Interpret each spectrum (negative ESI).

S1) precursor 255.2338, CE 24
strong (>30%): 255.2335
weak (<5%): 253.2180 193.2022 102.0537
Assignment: Likely formula C16H32O2 ([M-H]-, ion C16H31O2-). Eluted at 5.4 min.

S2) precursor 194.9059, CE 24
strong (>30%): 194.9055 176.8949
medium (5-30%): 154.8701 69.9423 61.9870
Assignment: Likely inorganic or metal-containing ion. Estimated probability 0.65. Eluted at 5.5 min.

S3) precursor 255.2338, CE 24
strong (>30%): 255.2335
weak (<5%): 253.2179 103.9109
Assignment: Ion formula probably C16H31O2-. A better scan would help confirm this. Eluted at 4.9 min.

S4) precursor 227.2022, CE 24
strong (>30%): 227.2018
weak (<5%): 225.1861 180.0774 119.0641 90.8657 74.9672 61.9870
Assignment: Ion formula probably C14H27O2-. A better scan would help confirm this. Eluted at 5.4 min.

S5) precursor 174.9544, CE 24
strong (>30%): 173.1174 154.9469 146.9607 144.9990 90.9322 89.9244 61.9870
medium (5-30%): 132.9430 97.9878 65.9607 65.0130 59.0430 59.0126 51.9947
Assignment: Likely inorganic or metal-containing ion. Estimated probability 0.80. Eluted at 5.2 min.

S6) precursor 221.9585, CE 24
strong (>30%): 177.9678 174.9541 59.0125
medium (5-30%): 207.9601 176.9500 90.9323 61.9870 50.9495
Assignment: Likely inorganic or metal-containing ion. Estimated probability 0.80. Eluted at 5.1 min.

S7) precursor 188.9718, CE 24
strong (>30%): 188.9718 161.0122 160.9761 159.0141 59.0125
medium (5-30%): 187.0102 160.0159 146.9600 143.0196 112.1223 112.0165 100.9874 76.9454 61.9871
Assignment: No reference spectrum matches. Formula: undetermined. Neutral losses: CO to 160.9761, C2H2O to 146.9600. Eluted at 4.9 min.

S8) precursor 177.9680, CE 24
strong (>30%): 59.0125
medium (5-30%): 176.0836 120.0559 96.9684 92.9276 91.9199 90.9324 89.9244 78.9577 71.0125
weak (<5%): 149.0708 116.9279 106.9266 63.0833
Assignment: Likely inorganic or metal-containing ion. Estimated probability 0.80. Eluted at 5.1 min.

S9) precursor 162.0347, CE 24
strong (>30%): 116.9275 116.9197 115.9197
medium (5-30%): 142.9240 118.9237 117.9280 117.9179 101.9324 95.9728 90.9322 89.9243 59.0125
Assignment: Likely inorganic or metal-containing ion. Estimated probability 0.80. The spectrum may be mixed. Eluted at 5.6 min.

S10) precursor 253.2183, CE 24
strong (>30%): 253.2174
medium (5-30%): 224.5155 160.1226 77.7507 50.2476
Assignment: Ion formula probably C16H29O2-. A better scan would help confirm this. Eluted at 5.1 min.

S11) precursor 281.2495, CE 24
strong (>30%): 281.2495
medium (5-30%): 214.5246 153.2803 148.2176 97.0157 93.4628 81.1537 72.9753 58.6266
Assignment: Ion formula probably C18H33O2-. A better scan would help confirm this. Eluted at 4.9 min.

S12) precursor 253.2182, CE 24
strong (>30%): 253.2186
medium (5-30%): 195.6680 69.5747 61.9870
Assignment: Ion formula probably C16H29O2-. A better scan would help confirm this. Eluted at 5.5 min.

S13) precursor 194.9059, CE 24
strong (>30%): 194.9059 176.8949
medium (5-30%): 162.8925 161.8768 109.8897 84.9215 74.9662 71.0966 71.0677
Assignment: Likely inorganic or metal-containing ion. Estimated probability 0.65. Eluted at 5.0 min.

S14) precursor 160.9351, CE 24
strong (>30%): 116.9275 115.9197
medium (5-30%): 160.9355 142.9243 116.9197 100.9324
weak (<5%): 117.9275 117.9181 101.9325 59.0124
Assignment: Likely inorganic or metal-containing ion. Estimated probability 0.80. The spectrum may be mixed. Eluted at 4.9 min.

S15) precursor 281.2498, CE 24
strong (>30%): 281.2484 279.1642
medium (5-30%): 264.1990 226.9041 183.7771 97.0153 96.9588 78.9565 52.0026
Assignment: Ion formula probably C18H33O2-. Eluted at 5.4 min.

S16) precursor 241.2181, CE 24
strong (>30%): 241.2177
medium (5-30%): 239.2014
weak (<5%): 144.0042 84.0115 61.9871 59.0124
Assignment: Ion formula C15H29O2-; adduct and structure open. Eluted at 5.4 min.

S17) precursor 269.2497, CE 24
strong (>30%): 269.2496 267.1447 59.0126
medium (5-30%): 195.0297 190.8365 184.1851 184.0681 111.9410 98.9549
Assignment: Ion formula C17H33O2-; adduct and structure open. A better scan would help confirm this. The spectrum may be mixed. Eluted at 4.9 min.

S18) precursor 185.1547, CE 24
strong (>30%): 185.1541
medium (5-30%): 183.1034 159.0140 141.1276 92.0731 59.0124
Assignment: Ion formula probably C11H21O2-. A better scan would help confirm this. Eluted at 5.3 min.

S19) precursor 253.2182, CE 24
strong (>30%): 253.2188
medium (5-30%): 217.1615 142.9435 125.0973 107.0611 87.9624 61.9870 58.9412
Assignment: Ion formula probably C16H29O2-. Eluted at 5.3 min.

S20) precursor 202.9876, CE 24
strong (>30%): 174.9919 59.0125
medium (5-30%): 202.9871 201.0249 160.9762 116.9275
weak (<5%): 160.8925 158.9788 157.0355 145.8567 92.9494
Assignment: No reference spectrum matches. Formula: undetermined. Neutral losses: CO to 174.9919, C2H2O to 160.9762. Eluted at 4.9 min.

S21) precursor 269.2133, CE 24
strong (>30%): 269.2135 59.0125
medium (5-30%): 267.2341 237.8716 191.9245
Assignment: Ion formula probably C16H29O3-. A better scan would help confirm this. The spectrum may be mixed. Eluted at 5.6 min.

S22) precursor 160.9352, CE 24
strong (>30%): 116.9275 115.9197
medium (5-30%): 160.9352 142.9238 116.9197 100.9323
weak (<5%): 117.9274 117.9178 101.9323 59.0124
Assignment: Likely inorganic or metal-containing ion. Estimated probability 0.80. The spectrum may be mixed. Eluted at 5.3 min.

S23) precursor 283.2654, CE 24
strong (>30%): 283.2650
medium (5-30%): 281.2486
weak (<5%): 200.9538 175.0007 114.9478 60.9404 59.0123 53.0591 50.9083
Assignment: Likely formula C18H36O2 ([M-H]-, ion C18H35O2-). Eluted at 5.3 min.

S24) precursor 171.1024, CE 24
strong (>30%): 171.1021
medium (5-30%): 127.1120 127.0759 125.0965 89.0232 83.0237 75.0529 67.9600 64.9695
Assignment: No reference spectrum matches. Formula: undetermined. Neutral losses: CO2 to 127.1120, CH2O2 to 125.0965. The spectrum may be mixed. Eluted at 5.0 min.

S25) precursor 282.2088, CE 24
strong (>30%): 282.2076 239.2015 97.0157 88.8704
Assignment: Ion formula probably C16H28NO3-. A better scan would help confirm this. Eluted at 5.2 min.

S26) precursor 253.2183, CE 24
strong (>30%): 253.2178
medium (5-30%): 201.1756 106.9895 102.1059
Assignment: Ion formula probably C16H29O2-. Eluted at 4.9 min.

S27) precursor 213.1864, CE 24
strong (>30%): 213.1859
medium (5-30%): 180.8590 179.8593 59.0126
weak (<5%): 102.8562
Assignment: Ion formula C13H25O2-; adduct and structure open. A better scan would help confirm this. Eluted at 5.3 min.

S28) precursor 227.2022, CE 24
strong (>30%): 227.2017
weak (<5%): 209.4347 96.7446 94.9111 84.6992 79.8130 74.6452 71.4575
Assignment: Ion formula probably C14H27O2-. A better scan would help confirm this. Eluted at 4.9 min.

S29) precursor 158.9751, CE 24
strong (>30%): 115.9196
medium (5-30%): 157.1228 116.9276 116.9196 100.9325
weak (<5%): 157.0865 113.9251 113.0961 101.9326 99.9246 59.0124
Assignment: Likely inorganic or metal-containing ion. Estimated probability 0.80. Eluted at 5.2 min.

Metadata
Sample origin: Homo sapiens
Acquired on: Thermo Q Exactive Orbitrap
Preparation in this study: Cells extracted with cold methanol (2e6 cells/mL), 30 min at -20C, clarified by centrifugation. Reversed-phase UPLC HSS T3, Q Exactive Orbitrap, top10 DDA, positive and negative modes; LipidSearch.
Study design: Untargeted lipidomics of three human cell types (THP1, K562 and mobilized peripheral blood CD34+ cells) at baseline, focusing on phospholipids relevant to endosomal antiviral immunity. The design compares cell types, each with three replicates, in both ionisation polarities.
Genotype: IFITM3 overexpression
Material: cultured cells
Strain: THP1
Run details: group: THP1 Oe-IFITM3
Title: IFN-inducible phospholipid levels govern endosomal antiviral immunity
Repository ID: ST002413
